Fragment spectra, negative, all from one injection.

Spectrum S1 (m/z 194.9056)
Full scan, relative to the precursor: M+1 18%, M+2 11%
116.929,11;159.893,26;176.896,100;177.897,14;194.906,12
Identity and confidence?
Reads as inorganic or metal-containing ion. RT = 12.0 min

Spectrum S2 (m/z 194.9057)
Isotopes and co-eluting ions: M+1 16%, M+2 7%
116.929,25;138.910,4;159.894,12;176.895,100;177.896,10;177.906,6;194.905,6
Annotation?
Reads as inorganic or metal-containing ion. RT = 12.1 min

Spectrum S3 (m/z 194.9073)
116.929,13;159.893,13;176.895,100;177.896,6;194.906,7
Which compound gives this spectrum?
Reads as inorganic or metal-containing ion. RT = 12.1 min

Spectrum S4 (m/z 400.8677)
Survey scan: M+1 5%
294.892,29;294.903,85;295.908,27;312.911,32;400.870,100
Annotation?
Reads as inorganic or metal-containing ion. This scan alone may not settle the call. RT = 12.1 min

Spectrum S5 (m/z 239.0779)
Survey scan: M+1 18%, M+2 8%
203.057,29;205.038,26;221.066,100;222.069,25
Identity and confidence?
Ion formula C8H15O8-; adduct and structure open. This scan alone may not settle the call. RT = 13.6 min

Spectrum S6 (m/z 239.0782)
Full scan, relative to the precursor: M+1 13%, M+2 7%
136.969,12;156.943,17;203.057,15 C8H11O6- (2 H2O lost);221.068,100 C8H13O7- (H2O lost)
Annotation?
C8H15O8-; most likely C8H16O8 as [M-H]-. No structure assigned. This scan alone may not settle the call. RT = 13.7 min.
Possible structures for C8H16O8 [M-H]- (probability): 0.05 3,4,5,6,7,8-hexahydroxyoctanoic acid, O=C(O)CC(O)C(O)C(O)C(O)C(O)CO; 0.05 cyclooctane-1,2,3,4,5,6,7,8-octol, OC1C(O)C(O)C(O)C(O)C(O)C(O)C1O; 0.03 2,4,5,6,7,8-hexahydroxyoctanoic acid, O=C(O)C(O)CC(O)C(O)C(O)C(O)CO (in silico); 0.87 something else

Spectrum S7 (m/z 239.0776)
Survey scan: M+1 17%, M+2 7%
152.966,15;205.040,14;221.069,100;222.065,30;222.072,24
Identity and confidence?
Ion formula C8H15O8-; adduct and structure open. This scan alone may not settle the call. RT = 13.7 min

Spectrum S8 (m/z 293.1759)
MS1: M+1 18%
162.957,7;188.940,19;192.117,6;206.951,6;220.147,50 C14H20O2-•;221.154,100 C14H21O2- (C3H4O2 lost);222.154,12;236.104,55;237.108,16
What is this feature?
Tentatively CC(C)(C)C1=CC(O)(CCC(=O)O)C=C(C(C)(C)C)C1=O or a related isomer (C17H26O4, [M-H]-). RT = 13.7 min.
Possible structures for C17H26O4 [M-H]- (probability): 0.33 CC(C)(C)C1=CC(O)(CCC(=O)O)C=C(C(C)(C)C)C1=O; 0.10 2-(3,5-ditert-butyl-4-hydroxyphenoxy)propanoic acid, CC(Oc1cc(C(C)(C)C)c(O)c(C(C)(C)C)c1)C(=O)O; 0.57 something else

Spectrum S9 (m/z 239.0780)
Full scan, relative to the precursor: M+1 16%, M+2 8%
134.958,9;152.966,9;154.947,10;203.056,18 C8H11O6- (2 H2O lost);221.066,100 C8H13O7- (H2O lost);222.066,10
What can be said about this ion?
C8H15O8-; most likely C8H16O8 as [M-H]-. No structure assigned. This scan alone may not settle the call. RT = 13.7 min

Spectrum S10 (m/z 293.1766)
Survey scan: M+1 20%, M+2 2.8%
116.928,4;188.938,5;193.117,7;220.147,50 C14H20O2-•;221.155,100 C14H21O2- (C3H4O2 lost);222.158,17;236.107,45 C13H16O4-•;237.110,6;238.115,7
What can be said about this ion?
Tentatively CC(C)(C)C1=CC(O)(CCC(=O)O)C=C(C(C)(C)C)C1=O or a related isomer (C17H26O4, [M-H]-). RT = 13.8 min.
Possible structures for C17H26O4 [M-H]- (probability): 0.33 CC(C)(C)C1=CC(O)(CCC(=O)O)C=C(C(C)(C)C)C1=O; 0.10 2-(3,5-ditert-butyl-4-hydroxyphenoxy)propanoic acid, CC(Oc1cc(C(C)(C)C)c(O)c(C(C)(C)C)c1)C(=O)O; 0.57 something else

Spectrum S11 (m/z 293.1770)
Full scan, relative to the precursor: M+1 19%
206.949,10;220.146,55 C14H20O2-•;221.153,100;222.158,10;236.106,59 C13H16O4-•
Which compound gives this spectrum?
Ion formula C17H25O4-; adduct and structure open. This scan alone may not settle the call. RT = 13.8 min

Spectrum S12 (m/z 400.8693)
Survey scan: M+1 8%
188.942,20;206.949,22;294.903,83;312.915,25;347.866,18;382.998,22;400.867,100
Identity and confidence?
Reads as inorganic or metal-containing ion. RT = 14.9 min

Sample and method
Organism: Asparagopsis taxiformis
Instrument: Bruker timsTOF
Sample metadata: sampling year: 2022; material: gametophyte thalli; time: Summer; chromatography: Reversed phase; Phenomenex Kinetex C18 (50 x 2.1mm,1.7um); month: 8
Study: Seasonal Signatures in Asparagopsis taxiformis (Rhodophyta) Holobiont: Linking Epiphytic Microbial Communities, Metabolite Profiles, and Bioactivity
